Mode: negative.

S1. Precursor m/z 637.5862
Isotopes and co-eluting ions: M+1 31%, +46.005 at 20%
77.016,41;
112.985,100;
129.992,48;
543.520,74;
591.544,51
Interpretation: Likely inorganic or metal-containing ion. Estimated probability 0.65. RT 572 s. Collision energy 35.

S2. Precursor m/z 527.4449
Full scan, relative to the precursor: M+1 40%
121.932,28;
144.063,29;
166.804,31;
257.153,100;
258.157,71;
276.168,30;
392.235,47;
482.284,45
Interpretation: Ion formula C35H59O3-; adduct and structure open. This scan alone may not settle the call. Some main peaks are unassigned, so the spectrum may be mixed. RT 573 s. Collision energy 35.

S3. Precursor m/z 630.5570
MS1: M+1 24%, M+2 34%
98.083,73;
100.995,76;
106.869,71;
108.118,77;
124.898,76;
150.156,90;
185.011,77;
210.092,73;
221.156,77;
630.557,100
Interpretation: Best ion formula, uncertain: C38H77ClNO3-. Another ion of the same compound would help confirm this. RT 573 s. Collision energy 35.

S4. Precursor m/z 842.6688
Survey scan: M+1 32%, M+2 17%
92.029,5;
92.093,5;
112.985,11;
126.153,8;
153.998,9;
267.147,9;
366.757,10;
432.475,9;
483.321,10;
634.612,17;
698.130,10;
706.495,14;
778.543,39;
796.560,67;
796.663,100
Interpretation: Ion formula C48H92NO10-; adduct and structure open. This scan alone may not settle the call. Some main peaks are unassigned, so the spectrum may be mixed. RT 574 s. Collision energy 35.

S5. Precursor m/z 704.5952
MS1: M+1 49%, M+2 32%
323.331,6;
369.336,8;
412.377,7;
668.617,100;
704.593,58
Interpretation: Likely the lipid Cer 41:0;O4 (C41H83NO5, [M+Cl]-). Estimated probability 0.72. RT 574 s. Collision energy 35.
Peak formulas, by exact mass: m/z 323.331 C22H43O-; m/z 369.336 C23H45O3-; m/z 412.377 C25H50NO3-; m/z 668.617 C41H82NO5-; m/z 704.593 C41H83ClNO5- (precursor)

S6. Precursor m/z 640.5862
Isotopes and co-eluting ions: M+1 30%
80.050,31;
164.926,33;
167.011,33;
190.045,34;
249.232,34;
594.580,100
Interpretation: Best ion formula, uncertain: C39H78NO5-. Some main peaks are unassigned, so the spectrum may be mixed. RT 576 s. Collision energy 35.

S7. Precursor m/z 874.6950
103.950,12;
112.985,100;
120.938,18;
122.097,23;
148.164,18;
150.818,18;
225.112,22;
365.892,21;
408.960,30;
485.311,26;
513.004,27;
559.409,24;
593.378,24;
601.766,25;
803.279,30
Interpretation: Best ion formula, uncertain: C49H96NO11-. This scan alone may not settle the call. Some main peaks are unassigned, so the spectrum may be mixed. The spectrum may be mixed. RT 576 s. Collision energy 35.

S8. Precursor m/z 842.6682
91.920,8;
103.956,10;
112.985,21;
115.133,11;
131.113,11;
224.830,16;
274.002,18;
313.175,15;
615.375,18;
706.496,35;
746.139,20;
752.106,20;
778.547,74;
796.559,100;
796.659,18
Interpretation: Ion formula C48H92NO10-; adduct and structure open. Some main peaks are unassigned, so the spectrum may be mixed. The spectrum may be mixed. RT 577 s. Collision energy 35.

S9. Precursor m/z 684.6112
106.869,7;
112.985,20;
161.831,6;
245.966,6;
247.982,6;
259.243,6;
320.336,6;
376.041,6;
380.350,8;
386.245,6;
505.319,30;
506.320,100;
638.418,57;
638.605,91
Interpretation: Best ion formula, uncertain: C41H82NO6-. Some main peaks are unassigned, so the spectrum may be mixed. The spectrum may be mixed. RT 578 s. Collision energy 35.

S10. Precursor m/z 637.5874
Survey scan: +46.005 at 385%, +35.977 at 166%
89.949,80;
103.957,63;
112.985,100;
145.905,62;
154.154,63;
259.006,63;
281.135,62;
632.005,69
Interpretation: Best ion formula, uncertain: C39H77N2O4-. This scan alone may not settle the call. Some main peaks are unassigned, so the spectrum may be mixed. RT 578 s. Collision energy 35.

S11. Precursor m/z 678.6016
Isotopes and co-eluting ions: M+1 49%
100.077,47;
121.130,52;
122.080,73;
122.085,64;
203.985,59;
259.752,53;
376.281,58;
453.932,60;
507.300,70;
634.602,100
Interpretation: Ion formula C42H80NO5-; adduct and structure open. This scan alone may not settle the call. Some main peaks are unassigned, so the spectrum may be mixed. RT 580 s. Collision energy 35.

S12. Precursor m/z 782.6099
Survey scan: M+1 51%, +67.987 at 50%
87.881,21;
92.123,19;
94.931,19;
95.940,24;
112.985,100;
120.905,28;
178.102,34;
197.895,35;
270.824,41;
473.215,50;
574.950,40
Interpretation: Ion formula C43H85NNaO9-; adduct and structure open. Another ion of the same compound would help confirm this. Some main peaks are unassigned, so the spectrum may be mixed. RT 581 s. Collision energy 35.

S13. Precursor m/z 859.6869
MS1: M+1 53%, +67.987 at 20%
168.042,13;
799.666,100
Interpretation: Likely the lipid SM 42:1;O2 (C47H95N2O6P, [M+HCOO]-). Estimated probability 0.74. RT 582 s. Collision energy 35.
Peak formulas, by exact mass: m/z 168.042 C4H11NO4P-; m/z 799.666 C46H92N2O6P-

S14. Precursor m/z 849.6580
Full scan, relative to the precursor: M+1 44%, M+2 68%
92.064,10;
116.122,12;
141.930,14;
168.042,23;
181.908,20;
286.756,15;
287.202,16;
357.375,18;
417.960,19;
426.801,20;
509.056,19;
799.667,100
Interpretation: Best ion formula, uncertain: C47H95ClN2O6P-. This scan alone may not settle the call. RT 582 s. Collision energy 35.

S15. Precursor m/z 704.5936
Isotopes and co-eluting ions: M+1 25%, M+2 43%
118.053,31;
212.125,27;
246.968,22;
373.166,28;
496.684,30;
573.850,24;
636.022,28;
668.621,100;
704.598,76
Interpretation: Best ion formula, uncertain: C41H83ClNO5-. This scan alone may not settle the call. RT 582 s. Collision energy 35.

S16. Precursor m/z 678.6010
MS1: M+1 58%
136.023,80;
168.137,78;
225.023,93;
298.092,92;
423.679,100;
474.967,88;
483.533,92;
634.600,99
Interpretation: Best ion formula, uncertain: C42H80NO5-. This scan alone may not settle the call. Some main peaks are unassigned, so the spectrum may be mixed. RT 583 s. Collision energy 35.

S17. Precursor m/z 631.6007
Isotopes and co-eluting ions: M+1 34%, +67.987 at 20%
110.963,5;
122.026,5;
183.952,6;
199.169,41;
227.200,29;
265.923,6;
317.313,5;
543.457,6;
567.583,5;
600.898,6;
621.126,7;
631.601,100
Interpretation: Neutral losses: CH2O2 + H2O to 567.583. Formula candidates: C42H79O3- (score 0.67, explains 43%); C37H79N2O5- (score 0.17, explains 56%). Top candidate: [M-H]- of C42H80O3. Assuming C42H79O3-: assigned ions: 567.583 C41H75-, 227.200 C14H27O2-, 199.169 C12H23O2-. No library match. RT 583 s. Collision energy 35.

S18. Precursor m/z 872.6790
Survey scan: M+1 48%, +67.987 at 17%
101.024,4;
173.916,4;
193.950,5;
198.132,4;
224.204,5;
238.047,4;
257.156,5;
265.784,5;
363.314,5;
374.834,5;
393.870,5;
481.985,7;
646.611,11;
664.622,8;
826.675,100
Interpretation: Best ion formula, uncertain: C49H94NO11-. This scan alone may not settle the call. Estimated probability 0.70. RT 583 s. Collision energy 35.
Peak formulas, by exact mass: m/z 101.024 C4H5O3-; m/z 257.156 C17H21O2-; m/z 646.611 C42H80NO3-; m/z 664.622 C42H82NO4-; m/z 826.675 C48H92NO9-

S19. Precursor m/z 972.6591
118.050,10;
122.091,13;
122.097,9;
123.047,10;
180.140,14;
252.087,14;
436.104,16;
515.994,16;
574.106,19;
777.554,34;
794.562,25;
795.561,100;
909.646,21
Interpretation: No confident formula. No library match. RT 584 s. Collision energy 35.

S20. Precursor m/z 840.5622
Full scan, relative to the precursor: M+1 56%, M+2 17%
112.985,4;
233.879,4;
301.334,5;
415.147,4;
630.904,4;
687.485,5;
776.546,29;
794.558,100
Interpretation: Neutral losses: CH2O2 to 794.558, CH2O2 + H2O to 776.546. No confident formula. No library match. RT 584 s. Collision energy 35.

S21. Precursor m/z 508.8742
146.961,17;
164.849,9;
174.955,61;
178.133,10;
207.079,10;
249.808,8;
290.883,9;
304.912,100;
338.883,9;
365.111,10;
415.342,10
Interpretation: Likely inorganic or metal-containing ion. Estimated probability 0.80. The spectrum may be mixed. RT 584 s. Collision energy 35.

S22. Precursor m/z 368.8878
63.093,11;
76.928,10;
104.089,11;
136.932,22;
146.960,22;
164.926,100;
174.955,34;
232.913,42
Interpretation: Likely inorganic or metal-containing ion. Estimated probability 0.80. The spectrum may be mixed. RT 584 s. Collision energy 35.

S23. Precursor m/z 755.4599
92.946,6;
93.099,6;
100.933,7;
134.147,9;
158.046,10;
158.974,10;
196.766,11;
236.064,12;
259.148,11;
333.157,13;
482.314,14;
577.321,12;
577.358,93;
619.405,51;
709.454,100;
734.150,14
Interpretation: Neutral losses: CH2O2 to 709.454. Formula candidates: C46H63N2O7- (score 0.11, explains 70%). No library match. The spectrum may be mixed. RT 584 s. Collision energy 35.

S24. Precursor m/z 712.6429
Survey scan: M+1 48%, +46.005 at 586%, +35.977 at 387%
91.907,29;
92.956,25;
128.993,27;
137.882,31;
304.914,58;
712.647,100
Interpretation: Best ion formula, uncertain: C43H86NO6-. This scan alone may not settle the call. Some main peaks are unassigned, so the spectrum may be mixed. RT 585 s. Collision energy 35.

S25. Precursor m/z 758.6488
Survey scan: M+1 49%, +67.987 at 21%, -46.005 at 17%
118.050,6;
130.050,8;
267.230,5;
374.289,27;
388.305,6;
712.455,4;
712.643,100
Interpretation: Best ion formula, uncertain: C44H88NO8-. Class: Sphingolipids. Estimated probability 0.78. RT 585 s. Collision energy 35.
Peak formulas, by exact mass: m/z 118.050 C4H8NO3-; m/z 130.050 C5H8NO3-; m/z 267.230 C17H31O2-; m/z 374.289 C20H40NO5-; m/z 388.305 C21H42NO5-; m/z 712.643 C43H86NO6-

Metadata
Organism: Homo sapiens
Acquired on: Obitrap ID-X Tribrid
Study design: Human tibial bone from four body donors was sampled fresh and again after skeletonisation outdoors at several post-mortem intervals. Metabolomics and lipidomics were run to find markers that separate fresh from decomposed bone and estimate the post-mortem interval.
Sample: material: tibial bone; clinical group: deceased body donor; time: 219 days post-mortem; decomposition stage: Skeletonised; method: HILIC, negative ESI, metabolomics
Dataset: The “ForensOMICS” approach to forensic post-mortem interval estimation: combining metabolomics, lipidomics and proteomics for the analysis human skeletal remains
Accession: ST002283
